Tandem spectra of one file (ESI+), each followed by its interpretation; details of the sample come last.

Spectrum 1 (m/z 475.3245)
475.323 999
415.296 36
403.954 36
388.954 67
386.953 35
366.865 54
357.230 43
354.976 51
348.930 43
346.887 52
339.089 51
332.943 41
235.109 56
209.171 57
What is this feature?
Ion formula C24H44N4NaO4+; adduct and structure open. This ion alone may not settle the call. It comes off at 3.3 min.

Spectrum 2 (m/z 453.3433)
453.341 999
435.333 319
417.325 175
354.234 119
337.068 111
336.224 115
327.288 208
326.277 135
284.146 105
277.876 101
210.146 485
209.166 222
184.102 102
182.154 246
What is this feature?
Ion formula C24H45N4O4+; adduct and structure open. A better scan would help confirm this. It comes off at 3.3 min.

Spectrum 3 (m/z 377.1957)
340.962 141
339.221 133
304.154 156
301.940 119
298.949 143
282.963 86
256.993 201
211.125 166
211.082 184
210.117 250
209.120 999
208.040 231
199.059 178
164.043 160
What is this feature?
Best ion formula, uncertain: C21H29O6+. A better scan would help confirm this. Much of the strong signal is not assigned to this ion. It comes off at 4.3 min.

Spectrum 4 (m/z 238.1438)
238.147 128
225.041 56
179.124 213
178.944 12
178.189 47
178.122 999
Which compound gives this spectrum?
Ion C13H20NO3+, likely [M+H]+ of C13H19NO3; structure open. A better scan would help confirm this. Confidence 0.83. It comes off at 4.9 min.
Peak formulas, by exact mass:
- 178.122 C11H16NO+ loss of C2H4O2

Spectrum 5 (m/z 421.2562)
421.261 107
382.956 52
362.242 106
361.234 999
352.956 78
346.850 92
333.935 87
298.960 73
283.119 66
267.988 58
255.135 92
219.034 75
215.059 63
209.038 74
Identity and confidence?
Ion formula C22H38NaO6+; adduct and structure open. A better scan would help confirm this. Confidence 0.91. It comes off at 5.1 min.
Peak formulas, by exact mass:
- 361.234 C20H34NaO4+ loss of C2H4O2
- 421.261 C22H38NaO6+ (precursor)

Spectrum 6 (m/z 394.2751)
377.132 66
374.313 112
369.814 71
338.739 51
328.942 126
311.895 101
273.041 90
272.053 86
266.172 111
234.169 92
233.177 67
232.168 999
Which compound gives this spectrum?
Ranked ion formulas (unconfirmed): C26H36NO2+ (score 0.15, explains 30%). It comes off at 5.2 min.

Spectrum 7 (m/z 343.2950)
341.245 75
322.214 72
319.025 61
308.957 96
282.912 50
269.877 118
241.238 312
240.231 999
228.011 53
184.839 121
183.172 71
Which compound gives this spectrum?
Ion formula C19H39N2O3+; adduct and structure open. A better scan would help confirm this. Confidence 0.98. It comes off at 5.2 min.
Peak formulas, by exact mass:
- 240.231 C15H30NO+

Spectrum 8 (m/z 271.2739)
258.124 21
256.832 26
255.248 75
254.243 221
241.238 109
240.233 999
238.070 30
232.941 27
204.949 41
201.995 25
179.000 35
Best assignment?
Ion C16H35N2O+, likely [M+H]+ of C16H34N2O; structure open. A better scan would help confirm this. Confidence 0.93. It comes off at 5.3 min.
Structure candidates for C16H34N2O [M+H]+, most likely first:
- N-[3-(methylamino)propyl]dodecanamide, CCCCCCCCCCCC(=O)NCCCNC: 27%
- N-(3-aminopropyl)-N-methyldodecanamide, CCCCCCCCCCCC(=O)N(C)CCCN: 6%
- none of these: 67%
Peak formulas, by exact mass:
- 240.233 C15H30NO+ loss of CH5N

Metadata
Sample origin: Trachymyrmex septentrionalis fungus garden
Mass spectrometer: maXis
Sample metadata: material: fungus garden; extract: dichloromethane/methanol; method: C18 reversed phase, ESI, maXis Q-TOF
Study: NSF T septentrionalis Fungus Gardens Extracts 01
